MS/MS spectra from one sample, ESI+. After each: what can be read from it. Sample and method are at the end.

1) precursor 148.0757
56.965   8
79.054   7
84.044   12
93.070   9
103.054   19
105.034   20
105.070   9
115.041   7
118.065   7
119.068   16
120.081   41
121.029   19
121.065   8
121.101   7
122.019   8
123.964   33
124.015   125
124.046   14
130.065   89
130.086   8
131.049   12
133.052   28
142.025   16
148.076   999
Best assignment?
Ion formula C9H10NO+; adduct and structure open. Observed at 3.8 min.

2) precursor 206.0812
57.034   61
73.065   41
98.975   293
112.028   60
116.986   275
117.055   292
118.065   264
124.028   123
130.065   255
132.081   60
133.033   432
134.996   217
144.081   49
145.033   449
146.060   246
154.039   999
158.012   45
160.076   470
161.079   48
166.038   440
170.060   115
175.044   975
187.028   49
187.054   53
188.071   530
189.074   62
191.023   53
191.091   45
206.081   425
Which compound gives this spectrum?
Ion formula C11H12NO3+; adduct and structure open. Much of the strong signal is not assigned to this ion. Observed at 3.4 min.

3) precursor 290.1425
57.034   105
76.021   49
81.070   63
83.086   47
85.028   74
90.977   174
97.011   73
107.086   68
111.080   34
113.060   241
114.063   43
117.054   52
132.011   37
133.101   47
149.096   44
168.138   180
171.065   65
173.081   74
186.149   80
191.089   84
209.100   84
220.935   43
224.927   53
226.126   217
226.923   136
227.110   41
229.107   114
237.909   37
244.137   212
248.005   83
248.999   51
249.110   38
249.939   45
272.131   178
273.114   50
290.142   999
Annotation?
Likely formula C13H23NO4S ([M+H]+, ion C13H24NO4S+). A better scan would help confirm this. Observed at 3.7 min.
Assigned peaks: m/z 57.034 C3H5O+; m/z 76.021 C2H6NS+; m/z 81.070 C6H9+; m/z 83.086 C6H11+; m/z 85.028 C4H5O2+; m/z 97.011 C5H5S+; m/z 107.086 C8H11+; m/z 111.080 C7H11O+; m/z 113.060 C6H9O2+; m/z 117.054 C5H9O3+; m/z 132.011 C4H6NO2S+; m/z 133.101 C10H13+; m/z 149.096 C10H13O+; m/z 168.138 C10H18NO+; m/z 171.065 C8H11O4+; m/z 173.081 C8H13O4+; m/z 186.149 C10H20NO2+; m/z 191.089 C12H15S+ (loss of CH9NO4); m/z 209.100 C12H17OS+ (loss of CH7NO3); m/z 226.126 C12H20NOS+ (loss of CH2O2 + H2O); m/z 227.110 C12H19O2S+ (loss of CH5NO2); m/z 244.137 C12H22NO2S+ (loss of CH2O2); m/z 272.131 C13H22NO3S+ (loss of H2O); m/z 290.142 C13H24NO4S+ precursor

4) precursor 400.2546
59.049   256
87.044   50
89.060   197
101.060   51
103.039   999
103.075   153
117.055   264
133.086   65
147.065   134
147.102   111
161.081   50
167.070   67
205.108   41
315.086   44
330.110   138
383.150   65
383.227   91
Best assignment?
Tentatively CCOC(=O)COCCOCCOCCOCCOCCOCCOC or a related isomer (C17H34O9, [M+NH4]+). Observed at 3.7 min.
Assigned peaks: m/z 59.049 C3H7O+; m/z 87.044 C4H7O2+; m/z 89.060 C4H9O2+; m/z 101.060 C5H9O2+; m/z 103.039 C4H7O3+; m/z 103.075 C5H11O2+; m/z 117.055 C5H9O3+; m/z 133.086 C6H13O3+; m/z 147.065 C6H11O4+; m/z 147.102 C7H15O3+; m/z 161.081 C7H13O4+; m/z 167.070 C9H11O3+; m/z 205.108 C9H17O5+; m/z 383.227 C17H35O9+ (loss of NH3)
Structure candidates for C17H34O9 [M+NH4]+, most likely first: CCOCCOCCOCCOCCOCCOCCOCC(=O)OC (0.14); CCOC(=O)COCCOCCOCCOCCOCCOCCOC (0.12); other (0.74)

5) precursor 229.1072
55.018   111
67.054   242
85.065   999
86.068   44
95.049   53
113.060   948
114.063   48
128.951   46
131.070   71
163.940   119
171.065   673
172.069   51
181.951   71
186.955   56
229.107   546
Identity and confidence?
Ion formula probably C11H17O5+. Observed at 3.2 min.
Assigned peaks: m/z 55.018 C3H3O+; m/z 67.054 C5H7+; m/z 85.065 C5H9O+; m/z 95.049 C6H7O+; m/z 113.060 C6H9O2+; m/z 131.070 C6H11O3+ (loss of C5H6O2); m/z 171.065 C8H11O4+ (loss of C3H6O); m/z 229.107 C11H17O5+ precursor

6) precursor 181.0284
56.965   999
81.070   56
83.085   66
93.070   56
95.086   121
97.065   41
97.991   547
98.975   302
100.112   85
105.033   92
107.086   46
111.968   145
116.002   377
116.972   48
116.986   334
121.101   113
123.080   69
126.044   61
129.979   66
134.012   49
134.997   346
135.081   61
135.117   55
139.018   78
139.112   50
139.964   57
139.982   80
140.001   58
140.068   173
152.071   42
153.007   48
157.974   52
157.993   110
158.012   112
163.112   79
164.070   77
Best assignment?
Likely calcium adduct ion: CaC6H9N2O2+. Observed at 3.5 min.

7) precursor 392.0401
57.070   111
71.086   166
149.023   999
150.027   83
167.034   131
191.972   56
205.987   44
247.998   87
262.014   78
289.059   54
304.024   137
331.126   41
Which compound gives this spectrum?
Fragments with one fitting formula: 71.086 C5H11+, 57.070 C4H9+. Formula candidates: C12H16N3O8P2+ (score 0.36, explains 93%); C12H14N3O10S+ (score 0.33, explains 92%). Observed at 3.5 min.

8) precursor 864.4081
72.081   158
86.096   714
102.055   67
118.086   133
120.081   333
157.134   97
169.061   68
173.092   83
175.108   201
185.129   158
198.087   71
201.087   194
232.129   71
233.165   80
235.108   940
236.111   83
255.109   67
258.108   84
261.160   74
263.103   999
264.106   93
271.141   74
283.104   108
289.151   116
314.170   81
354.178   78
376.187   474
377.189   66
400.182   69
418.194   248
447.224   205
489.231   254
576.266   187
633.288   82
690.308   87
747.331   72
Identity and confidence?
Likely formula C38H57N9O14 ([M+H]+, ion C38H58N9O14+). A better scan would help confirm this. Observed at 3.6 min.
Assigned peaks: m/z 72.081 C4H10N+; m/z 86.096 C5H12N+; m/z 102.055 C4H8NO2+; m/z 118.086 C5H12NO2+; m/z 120.081 C8H10N+; m/z 157.134 C8H17N2O+; m/z 169.061 C7H9N2O3+; m/z 173.092 C7H13N2O3+; m/z 175.108 C7H15N2O3+; m/z 185.129 C9H17N2O2+; m/z 198.087 C8H12N3O3+; m/z 201.087 C8H13N2O4+; m/z 232.129 C9H18N3O4+; m/z 233.165 C14H21N2O+; m/z 235.108 C12H15N2O3+; m/z 255.109 C10H15N4O4+; m/z 258.108 C10H16N3O5+; m/z 261.160 C15H21N2O2+; m/z 263.103 C13H15N2O4+; m/z 283.104 C11H15N4O5+; m/z 314.170 C14H24N3O5+
Structure candidates for C38H57N9O14 [M+H]+, most likely first: CC(C)CC(NC(=O)C(Cc1ccccc1)NC(=O)C(N)CC(=O)O)C(=O)NC(C)C(=O)NC(CCC(=O)O)C(=O)NCC(=O)NCC(=O)NCC(=O)NC(C(=O)O)C(C)C (in silico) (0.11); other (0.89)

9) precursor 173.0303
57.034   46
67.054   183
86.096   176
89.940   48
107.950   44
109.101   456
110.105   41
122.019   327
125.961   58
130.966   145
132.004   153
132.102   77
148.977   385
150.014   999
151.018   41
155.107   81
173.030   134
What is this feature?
Not annotated. Observed at 3.3 min.

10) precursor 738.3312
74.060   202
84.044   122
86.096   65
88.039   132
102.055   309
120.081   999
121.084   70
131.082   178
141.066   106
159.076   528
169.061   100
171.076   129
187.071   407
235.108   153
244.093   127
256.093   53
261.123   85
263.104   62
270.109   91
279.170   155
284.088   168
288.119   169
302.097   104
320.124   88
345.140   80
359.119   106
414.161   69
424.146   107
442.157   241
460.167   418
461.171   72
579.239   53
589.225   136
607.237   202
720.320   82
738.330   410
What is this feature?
Fragments with one fitting formula: 171.076 C7H11N2O3+, 169.061 C7H9N2O3+, 159.076 C6H11N2O3+, 141.066 C6H9N2O2+, 131.082 C5H11N2O2+, 120.081 C8H10N+, 102.055 C4H8NO2+, 88.039 C3H6NO2+, 86.096 C5H12N+, 84.044 C4H6NO+, 74.060 C3H8NO+. Formula candidates: C32H48N7O13+ (score 0.13, explains 100%). Observed at 3.5 min.

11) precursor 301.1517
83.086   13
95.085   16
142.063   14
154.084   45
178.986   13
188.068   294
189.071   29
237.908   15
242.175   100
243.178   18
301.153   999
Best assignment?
Tentatively H-Phe-Leu-OH, CC(C)CC(NC(=O)C(N)Cc1ccccc1)C(=O)O or a related isomer (C15H22N2O3, [M+Na]+). Class: Carboxylic acids and derivatives. Observed at 3.2 min.
Assigned peaks: m/z 83.086 C6H11+; m/z 95.085 C7H11+; m/z 142.063 C8H9NNa+; m/z 154.084 C6H13NNaO2+; m/z 188.068 C9H11NNaO2+; m/z 301.153 C15H22N2NaO3+ precursor
Structure candidates for C15H22N2O3 [M+Na]+, most likely first: H-Phe-Leu-OH, CC(C)CC(NC(=O)C(N)Cc1ccccc1)C(=O)O (0.09); H-Leu-Phe-OH, CC(C)CC(N)C(=O)NC(Cc1ccccc1)C(=O)O (0.04); other (0.87)

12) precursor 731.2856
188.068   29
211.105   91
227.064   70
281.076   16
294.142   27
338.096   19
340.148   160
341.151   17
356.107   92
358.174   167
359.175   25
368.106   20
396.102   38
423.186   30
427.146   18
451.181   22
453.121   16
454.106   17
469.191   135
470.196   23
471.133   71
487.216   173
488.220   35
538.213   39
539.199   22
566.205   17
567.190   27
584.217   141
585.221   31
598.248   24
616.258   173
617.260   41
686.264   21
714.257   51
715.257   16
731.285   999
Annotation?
Likely formula C31H44N6O13 ([M+Na]+, ion C31H44N6NaO13+). Another ion of the same compound would help confirm this. Observed at 3.6 min.
Assigned peaks: m/z 188.068 C9H11NNaO2+; m/z 211.105 C8H16N2NaO3+; m/z 227.064 C7H12N2NaO5+; m/z 566.205 C22H33N5NaO11+; m/z 567.190 C22H32N4NaO12+; m/z 616.258 C27H39N5NaO10+; m/z 686.264 C30H41N5NaO12+ (loss of CH3NO); m/z 714.257 C31H41N5NaO13+ (loss of NH3); m/z 715.257 C30H40N6NaO13+ (loss of CH4); m/z 731.285 C31H44N6NaO13+ precursor

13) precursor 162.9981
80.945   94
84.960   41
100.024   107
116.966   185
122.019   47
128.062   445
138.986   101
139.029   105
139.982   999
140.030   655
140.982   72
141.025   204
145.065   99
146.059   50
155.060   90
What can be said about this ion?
Likely inorganic or metal-containing ion. A better scan would help confirm this. Observed at 3.1 min.

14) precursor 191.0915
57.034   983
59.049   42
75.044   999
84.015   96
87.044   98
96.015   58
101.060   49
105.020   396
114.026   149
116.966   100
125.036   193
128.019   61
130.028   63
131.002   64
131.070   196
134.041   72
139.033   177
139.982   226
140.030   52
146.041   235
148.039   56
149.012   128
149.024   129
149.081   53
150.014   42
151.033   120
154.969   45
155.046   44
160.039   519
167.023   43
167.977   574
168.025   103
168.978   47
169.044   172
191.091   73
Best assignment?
Ion formula probably C8H15O5+. Much of the strong signal is not assigned to this ion. Observed at 3.1 min.

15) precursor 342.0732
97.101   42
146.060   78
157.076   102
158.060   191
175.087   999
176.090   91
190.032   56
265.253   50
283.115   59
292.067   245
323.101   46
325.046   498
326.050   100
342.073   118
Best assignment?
Likely formula C17H15N3OS2 ([M+H]+, ion C17H16N3OS2+). Class: Benzothiazoles. Observed at 3.8 min.
Assigned peaks: m/z 146.060 C9H8NO+; m/z 157.076 C10H9N2+; m/z 158.060 C10H8NO+; m/z 175.087 C10H11N2O+; m/z 190.032 C10H8NOS+; m/z 292.067 C17H12N2OS+•; m/z 325.046 C17H13N2OS2+ (loss of NH3); m/z 342.073 C17H16N3OS2+ precursor

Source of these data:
Organism: Baboon
Acquired on: Q Exactive
Study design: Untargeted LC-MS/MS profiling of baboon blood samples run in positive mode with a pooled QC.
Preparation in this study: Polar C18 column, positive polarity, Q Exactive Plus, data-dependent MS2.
Sample metadata: material: blood; method: Polar C18, positive polarity, Q Exactive Plus, ddMS2
Dataset: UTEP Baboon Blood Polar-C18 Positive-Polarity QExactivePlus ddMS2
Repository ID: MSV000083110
